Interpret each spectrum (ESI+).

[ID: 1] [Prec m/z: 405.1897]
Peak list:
#1 mz[137.0578]=9.8
#2 mz[161.0608]=10.7
#3 mz[163.0715]=17.1
#4 mz[167.0690]=100.0 = C9H11O3+
#5 mz[168.0777]=9.1
#6 mz[193.0831]=11.2
#7 mz[207.1004]=10.5 = C12H15O3+
#8 mz[355.1480]=10.8
#9 mz[387.1784]=18.0 = C22H27O6+ (H2O lost)
#10 mz[405.1861]=24.1 = C22H29O7+ (precursor)
Result: C22H29O7+; most likely C22H28O7 as [M+H]+. No structure assigned. Elutes at 3.0 min.

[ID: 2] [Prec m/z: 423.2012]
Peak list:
#1 mz[163.0743]=8.9 = C10H11O2+
#2 mz[167.0689]=100.0 = C9H11O3+
#3 mz[168.0743]=7.6
#4 mz[193.0848]=18.3 = C11H13O3+
#5 mz[233.1145]=6.2
#6 mz[355.1528]=14.0 = C21H23O5+ (CH8O3 lost)
#7 mz[387.1732]=8.3
#8 mz[388.1840]=6.2
#9 mz[405.1915]=8.3 = C22H29O7+ (H2O lost)
#10 mz[423.2006]=8.1 = C22H31O8+ (precursor)
Result: [M+H]+ of C22H30O8; best candidate, uncertain: 5,5'-Dimethoxysecoisolariciresinol, COc1cc(CC(CO)C(CO)Cc2cc(OC)c(O)c(OC)c2)cc(OC)c1O. Likely class: Dibenzylbutane lignans. Elutes at 3.0 min.
Possible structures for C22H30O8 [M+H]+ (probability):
  5,5'-Dimethoxysecoisolariciresinol, COc1cc(CC(CO)C(CO)Cc2cc(OC)c(O)c(OC)c2)cc(OC)c1O: 0.56
  none of these: 0.44

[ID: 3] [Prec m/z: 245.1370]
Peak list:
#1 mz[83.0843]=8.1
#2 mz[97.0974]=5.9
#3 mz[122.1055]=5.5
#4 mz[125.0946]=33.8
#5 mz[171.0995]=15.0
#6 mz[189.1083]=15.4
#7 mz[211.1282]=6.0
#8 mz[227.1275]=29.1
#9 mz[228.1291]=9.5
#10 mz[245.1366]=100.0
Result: Ion formula C12H21O5+; adduct and structure open. This scan alone may not settle the call. Elutes at 3.0 min.

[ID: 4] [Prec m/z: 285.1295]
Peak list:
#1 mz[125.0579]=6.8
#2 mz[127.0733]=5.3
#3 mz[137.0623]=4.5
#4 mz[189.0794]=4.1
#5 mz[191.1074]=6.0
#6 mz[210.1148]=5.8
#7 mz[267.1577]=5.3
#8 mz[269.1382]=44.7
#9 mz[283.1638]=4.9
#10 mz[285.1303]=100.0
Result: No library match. No confident formula. Elutes at 3.1 min.

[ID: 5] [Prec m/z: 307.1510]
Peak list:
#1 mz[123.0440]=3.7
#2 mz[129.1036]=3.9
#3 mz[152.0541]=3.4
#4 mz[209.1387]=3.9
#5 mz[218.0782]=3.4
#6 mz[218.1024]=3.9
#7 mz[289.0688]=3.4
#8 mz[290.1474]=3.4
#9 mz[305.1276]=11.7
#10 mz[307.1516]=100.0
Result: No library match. No confident formula. Elutes at 3.1 min.

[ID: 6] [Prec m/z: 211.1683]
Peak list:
#1 mz[95.0841]=18.8
#2 mz[109.0638]=27.8 = C7H9O+
#3 mz[109.1002]=100.0 = C8H13+
#4 mz[135.1156]=84.3 = C10H15+ (C3H8O2 lost)
#5 mz[137.0932]=22.0
#6 mz[149.1323]=26.2 = C11H17+ (C2H6O2 lost)
#7 mz[151.1460]=28.1
#8 mz[175.1453]=29.7
#9 mz[193.1571]=78.2 = C13H21O+ (H2O lost)
#10 mz[211.1680]=57.1 = C13H23O2+ (precursor)
Result: C13H23O2+; most likely C13H22O2 as [M+H]+. No structure assigned. This scan alone may not settle the call. Elutes at 3.2 min.

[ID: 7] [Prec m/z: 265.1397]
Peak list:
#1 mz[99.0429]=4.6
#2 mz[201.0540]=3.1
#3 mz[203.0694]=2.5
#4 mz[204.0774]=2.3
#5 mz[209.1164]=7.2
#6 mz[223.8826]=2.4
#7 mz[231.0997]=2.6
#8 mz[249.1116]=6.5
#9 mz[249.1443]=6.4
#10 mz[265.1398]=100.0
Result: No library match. No confident formula. Elutes at 3.2 min.

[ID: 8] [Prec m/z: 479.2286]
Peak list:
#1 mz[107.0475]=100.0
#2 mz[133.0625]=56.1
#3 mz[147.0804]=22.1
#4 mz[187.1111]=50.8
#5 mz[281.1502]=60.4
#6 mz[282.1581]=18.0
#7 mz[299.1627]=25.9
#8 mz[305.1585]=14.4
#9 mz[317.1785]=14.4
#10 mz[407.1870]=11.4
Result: Tentative composition C25H35O9+. This scan alone may not settle the call. Much of the strong signal is not assigned to this ion. Elutes at 3.2 min.

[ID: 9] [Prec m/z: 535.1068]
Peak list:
#1 mz[127.0373]=12.1
#2 mz[181.0485]=4.3 = C9H9O4+
#3 mz[208.0666]=4.3
#4 mz[230.1512]=4.3
#5 mz[283.1546]=4.1
#6 mz[287.0536]=100.0 = C15H11O6+
#7 mz[288.0592]=22.1
#8 mz[293.1671]=3.9
#9 mz[303.1337]=4.0
#10 mz[533.2123]=4.7
Result: C24H23O14+; most likely C24H22O14 as [M+H]+. No structure assigned. Likely class: Flavonoids. Elutes at 3.2 min.
Possible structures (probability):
  Luteolin 7-O-(6''-malonylglucoside), O=C(O)CC(=O)OCC1OC(Oc2cc(O)c3c(=O)cc(-c4ccc(O)c(O)c4)oc3c2)C(O)C(O)C1O as [M+H]+: 0.07
  O=C(O)CC(=O)OCC1OC(Oc2cc3c(O)cc(O)cc3[o+]c2-c2ccc(O)c(O)c2)C(O)C(O)C1O as [M]+: 0.05
  none of these: 0.88

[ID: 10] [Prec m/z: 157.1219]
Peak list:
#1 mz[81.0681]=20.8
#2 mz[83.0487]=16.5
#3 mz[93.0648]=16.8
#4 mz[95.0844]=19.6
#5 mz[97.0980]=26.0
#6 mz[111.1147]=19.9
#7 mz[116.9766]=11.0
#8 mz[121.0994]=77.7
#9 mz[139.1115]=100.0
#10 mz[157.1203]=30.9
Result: Tentative composition C9H17O2+. Possibly formed in the source. Elutes at 3.2 min.

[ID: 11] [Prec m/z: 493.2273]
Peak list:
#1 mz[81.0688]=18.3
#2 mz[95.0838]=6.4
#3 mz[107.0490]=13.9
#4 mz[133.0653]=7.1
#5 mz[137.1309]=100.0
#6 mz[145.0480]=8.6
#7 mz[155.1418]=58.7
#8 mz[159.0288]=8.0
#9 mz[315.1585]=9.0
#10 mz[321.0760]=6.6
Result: Tentative composition C22H37O12+. Much of the strong signal is not assigned to this ion. Elutes at 3.2 min.

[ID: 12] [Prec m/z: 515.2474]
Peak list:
#1 mz[127.0385]=14.5 = C6H7O3+
#2 mz[133.0991]=35.5
#3 mz[137.0927]=25.3
#4 mz[191.1425]=100.0 = C13H19O+
#5 mz[192.1458]=21.4
#6 mz[209.1541]=42.3 = C13H21O2+
#7 mz[233.0780]=21.7
#8 mz[305.1375]=53.6 = C17H21O5+
#9 mz[306.1409]=13.9
#10 mz[307.1017]=13.0 = C12H19O9+
Result: C25H39O11+; most likely C25H38O11 as [M+H]+. No structure assigned. Elutes at 3.3 min.

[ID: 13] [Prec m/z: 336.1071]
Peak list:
#1 mz[117.0557]=4.5
#2 mz[128.0494]=2.8
#3 mz[130.0639]=7.7 = C9H8N+
#4 mz[145.0507]=7.8
#5 mz[160.0749]=100.0 = C10H10NO+
#6 mz[161.0798]=10.7
#7 mz[217.1007]=3.2
#8 mz[304.0849]=7.5
#9 mz[305.0878]=5.8
#10 mz[336.1049]=19.1 = C16H18NO7+ (precursor)
Result: Tentatively COn1cc(CC2(O)C(=O)OC3C(O)COC32O)c2ccccc21 or a related isomer (C16H17NO7, [M+H]+). Elutes at 3.4 min.
Possible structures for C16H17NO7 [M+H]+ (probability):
  COn1cc(CC2(O)C(=O)OC3C(O)COC32O)c2ccccc21: 0.53
  none of these: 0.47

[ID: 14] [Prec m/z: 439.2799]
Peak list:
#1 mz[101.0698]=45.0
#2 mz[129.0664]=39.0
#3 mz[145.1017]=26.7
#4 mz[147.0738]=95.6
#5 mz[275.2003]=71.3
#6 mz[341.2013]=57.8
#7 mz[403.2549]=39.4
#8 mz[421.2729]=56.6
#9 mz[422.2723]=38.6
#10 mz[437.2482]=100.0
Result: Tentative composition C23H39N2O6+. This scan alone may not settle the call. Elutes at 3.4 min.

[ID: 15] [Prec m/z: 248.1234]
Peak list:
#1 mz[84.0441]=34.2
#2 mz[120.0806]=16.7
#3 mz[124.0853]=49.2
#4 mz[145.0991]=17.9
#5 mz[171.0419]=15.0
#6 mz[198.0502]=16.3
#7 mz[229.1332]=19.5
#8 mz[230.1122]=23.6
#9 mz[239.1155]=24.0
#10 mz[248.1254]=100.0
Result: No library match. No confident formula. Losses from the precursor: H2O to 230.1122. By mass alone: 84.0441 C4H6NO+. Elutes at 3.4 min.

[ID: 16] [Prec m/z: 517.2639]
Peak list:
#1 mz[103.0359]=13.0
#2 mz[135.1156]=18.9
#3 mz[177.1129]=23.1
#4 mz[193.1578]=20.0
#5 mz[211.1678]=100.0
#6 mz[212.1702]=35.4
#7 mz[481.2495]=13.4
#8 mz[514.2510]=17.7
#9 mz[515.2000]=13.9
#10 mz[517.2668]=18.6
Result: Tentative composition C25H41O11+. Elutes at 3.5 min.

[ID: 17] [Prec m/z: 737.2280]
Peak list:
#1 mz[121.0615]=11.0
#2 mz[175.0382]=39.9 = C10H7O3+
#3 mz[181.0501]=14.0 = C9H9O4+
#4 mz[207.0620]=100.0
#5 mz[230.1096]=11.2 = C18H14+•
#6 mz[351.1105]=43.2 = C10H23O13+
#7 mz[357.1371]=11.5 = C13H25O11+
#8 mz[369.1175]=50.7 = C17H21O9+
#9 mz[407.1995]=15.0
#10 mz[632.7289]=10.3
Result: Tentative composition C34H41O18+. Likely class: Cinnamic acids and derivatives. Elutes at 3.5 min.

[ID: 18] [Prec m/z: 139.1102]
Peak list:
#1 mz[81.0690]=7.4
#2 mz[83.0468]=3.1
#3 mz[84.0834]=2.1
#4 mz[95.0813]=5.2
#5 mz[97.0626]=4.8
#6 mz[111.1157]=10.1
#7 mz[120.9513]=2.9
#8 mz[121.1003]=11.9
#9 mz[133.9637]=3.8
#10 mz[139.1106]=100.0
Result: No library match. No confident formula. Losses from the precursor: H2O to 121.1003, CO to 111.1157, C3H6 to 97.0626, C4H8 to 83.0468. By mass alone: 121.1003 C9H13+, 111.1157 C8H15+, 81.0690 C6H9+. Elutes at 3.6 min.

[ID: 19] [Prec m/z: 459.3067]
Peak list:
#1 mz[129.0632]=41.1
#2 mz[130.0479]=50.3
#3 mz[147.0758]=40.2 = C5H11N2O3+
#4 mz[259.2059]=17.1
#5 mz[277.2141]=14.0 = C18H29O2+
#6 mz[323.1944]=12.7
#7 mz[341.2064]=100.0 = C17H29N2O5+
#8 mz[342.2099]=30.2
#9 mz[405.2682]=15.8
#10 mz[423.2845]=59.4 = C23H39N2O5+ (2 H2O lost)
Result: Tentative composition C23H43N2O7+. Elutes at 3.6 min.

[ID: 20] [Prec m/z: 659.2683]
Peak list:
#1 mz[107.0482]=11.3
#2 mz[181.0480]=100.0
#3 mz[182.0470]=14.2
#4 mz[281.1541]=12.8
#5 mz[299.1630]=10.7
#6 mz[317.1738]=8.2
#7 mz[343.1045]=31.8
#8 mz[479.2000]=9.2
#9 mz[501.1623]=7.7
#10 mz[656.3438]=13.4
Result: Tentative composition C34H43O13+. This scan alone may not settle the call. Elutes at 3.6 min.

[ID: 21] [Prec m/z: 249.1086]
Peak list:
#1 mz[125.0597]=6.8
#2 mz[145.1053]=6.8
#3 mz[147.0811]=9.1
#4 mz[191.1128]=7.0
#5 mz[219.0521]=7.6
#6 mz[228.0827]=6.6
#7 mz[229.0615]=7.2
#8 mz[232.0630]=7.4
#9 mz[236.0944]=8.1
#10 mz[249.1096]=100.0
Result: Tentative composition C12H18NaO4+. This ion alone may not settle the call. Elutes at 3.7 min.

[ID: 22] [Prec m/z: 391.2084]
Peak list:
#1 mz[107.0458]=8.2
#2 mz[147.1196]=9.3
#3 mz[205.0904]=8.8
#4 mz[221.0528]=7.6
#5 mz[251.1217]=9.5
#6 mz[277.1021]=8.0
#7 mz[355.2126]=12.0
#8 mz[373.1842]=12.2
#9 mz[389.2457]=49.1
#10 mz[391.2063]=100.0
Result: Tentative composition C20H32NaO6+. The call may need more than this one scan. Elutes at 3.7 min.

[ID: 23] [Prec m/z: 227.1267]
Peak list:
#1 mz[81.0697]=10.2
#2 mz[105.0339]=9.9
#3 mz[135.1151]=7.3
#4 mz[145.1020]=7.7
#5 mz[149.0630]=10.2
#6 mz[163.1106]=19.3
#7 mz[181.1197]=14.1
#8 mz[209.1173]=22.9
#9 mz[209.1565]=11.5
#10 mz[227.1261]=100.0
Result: Tentative composition C12H19O4+. Elutes at 3.7 min.

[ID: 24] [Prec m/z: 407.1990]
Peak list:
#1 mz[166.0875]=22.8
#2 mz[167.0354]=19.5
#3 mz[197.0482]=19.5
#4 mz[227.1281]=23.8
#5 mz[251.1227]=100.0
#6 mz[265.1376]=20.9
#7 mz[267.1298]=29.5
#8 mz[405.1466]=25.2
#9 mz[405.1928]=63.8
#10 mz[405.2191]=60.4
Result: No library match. No confident formula. Elutes at 3.7 min.

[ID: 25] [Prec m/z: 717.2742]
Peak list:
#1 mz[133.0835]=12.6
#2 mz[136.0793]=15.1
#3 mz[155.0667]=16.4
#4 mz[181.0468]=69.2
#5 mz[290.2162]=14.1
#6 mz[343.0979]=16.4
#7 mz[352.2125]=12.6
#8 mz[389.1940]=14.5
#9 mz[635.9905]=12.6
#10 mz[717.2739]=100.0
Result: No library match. No confident formula. Elutes at 3.7 min.

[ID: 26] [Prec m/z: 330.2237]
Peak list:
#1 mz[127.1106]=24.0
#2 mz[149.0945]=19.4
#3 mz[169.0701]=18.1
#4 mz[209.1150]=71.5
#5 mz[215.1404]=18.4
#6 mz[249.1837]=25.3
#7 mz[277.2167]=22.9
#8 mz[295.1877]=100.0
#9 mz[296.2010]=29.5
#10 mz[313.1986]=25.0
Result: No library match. No confident formula. Elutes at 3.8 min.

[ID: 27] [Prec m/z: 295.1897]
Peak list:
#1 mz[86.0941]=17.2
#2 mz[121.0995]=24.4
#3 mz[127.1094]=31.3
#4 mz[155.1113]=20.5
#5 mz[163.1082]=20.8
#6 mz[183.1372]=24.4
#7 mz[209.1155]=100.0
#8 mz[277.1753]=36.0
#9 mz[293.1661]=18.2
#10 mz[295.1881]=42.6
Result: Tentative composition C17H27O4+. Much of the strong signal is not assigned to this ion. Elutes at 3.8 min.

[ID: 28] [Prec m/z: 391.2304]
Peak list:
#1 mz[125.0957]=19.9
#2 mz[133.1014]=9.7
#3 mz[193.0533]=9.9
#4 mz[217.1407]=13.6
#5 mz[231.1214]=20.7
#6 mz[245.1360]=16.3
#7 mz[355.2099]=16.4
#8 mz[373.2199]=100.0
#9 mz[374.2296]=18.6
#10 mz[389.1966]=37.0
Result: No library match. No confident formula. Losses from the precursor: H2O to 373.2199, 2 H2O to 355.2099. By mass alone: 133.1014 C10H13+. Elutes at 3.9 min.

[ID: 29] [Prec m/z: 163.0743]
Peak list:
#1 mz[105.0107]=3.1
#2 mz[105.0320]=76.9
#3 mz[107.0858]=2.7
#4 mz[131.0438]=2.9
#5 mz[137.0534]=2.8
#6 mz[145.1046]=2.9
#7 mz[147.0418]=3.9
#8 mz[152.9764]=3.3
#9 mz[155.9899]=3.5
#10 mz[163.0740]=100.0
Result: Tentative composition C10H11O2+. Possibly formed in the source. Elutes at 3.9 min.

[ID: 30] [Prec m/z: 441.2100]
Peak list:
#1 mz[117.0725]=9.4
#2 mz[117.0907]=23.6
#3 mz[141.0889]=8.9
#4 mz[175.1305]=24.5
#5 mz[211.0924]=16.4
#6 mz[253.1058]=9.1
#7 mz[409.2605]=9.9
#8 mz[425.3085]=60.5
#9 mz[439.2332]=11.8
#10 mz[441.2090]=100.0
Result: Tentative composition C20H34NaO9+. This ion alone may not settle the call. Elutes at 4.1 min.

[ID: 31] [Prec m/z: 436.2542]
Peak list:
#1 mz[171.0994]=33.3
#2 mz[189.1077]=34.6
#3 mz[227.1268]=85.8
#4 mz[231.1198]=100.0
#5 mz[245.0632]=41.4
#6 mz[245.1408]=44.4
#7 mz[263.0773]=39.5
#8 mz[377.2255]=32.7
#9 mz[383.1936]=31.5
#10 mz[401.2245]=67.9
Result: Tentative composition C20H38NO9+. This ion alone may not settle the call. Elutes at 4.1 min.

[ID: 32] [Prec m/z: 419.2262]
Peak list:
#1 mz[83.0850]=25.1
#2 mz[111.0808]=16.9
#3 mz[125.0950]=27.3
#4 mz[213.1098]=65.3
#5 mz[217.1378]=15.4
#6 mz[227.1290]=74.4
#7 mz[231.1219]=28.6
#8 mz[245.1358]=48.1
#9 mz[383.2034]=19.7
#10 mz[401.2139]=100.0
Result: Tentative composition C20H35O9+. Elutes at 4.1 min.

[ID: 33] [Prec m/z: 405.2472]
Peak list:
#1 mz[107.0849]=10.1 = C8H11+
#2 mz[125.0937]=20.5
#3 mz[189.1134]=10.9
#4 mz[217.1426]=32.1 = C11H21O4+
#5 mz[227.1279]=24.8 = C12H19O4+
#6 mz[245.1353]=23.5
#7 mz[313.2032]=6.5
#8 mz[369.2255]=19.4 = C20H33O6+ (2 H2O lost)
#9 mz[387.2376]=100.0 = C20H35O7+ (H2O lost)
#10 mz[388.2442]=18.2
Result: Tentative composition C20H37O8+. Elutes at 4.2 min.

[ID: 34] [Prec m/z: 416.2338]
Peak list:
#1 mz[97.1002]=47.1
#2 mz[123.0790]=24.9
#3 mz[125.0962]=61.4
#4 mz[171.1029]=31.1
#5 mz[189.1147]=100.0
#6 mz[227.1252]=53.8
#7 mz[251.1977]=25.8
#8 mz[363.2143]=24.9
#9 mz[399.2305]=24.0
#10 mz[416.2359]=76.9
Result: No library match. No confident formula. By mass alone: 125.0962 C8H13O+, 97.1002 C7H13+. Elutes at 4.3 min.

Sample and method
Organism: Homo sapiens
MS platform: maXis
Study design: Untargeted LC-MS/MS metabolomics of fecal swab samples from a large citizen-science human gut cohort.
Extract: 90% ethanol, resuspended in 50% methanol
Material: feces
Project: AmericanGut3K dataset
MassIVE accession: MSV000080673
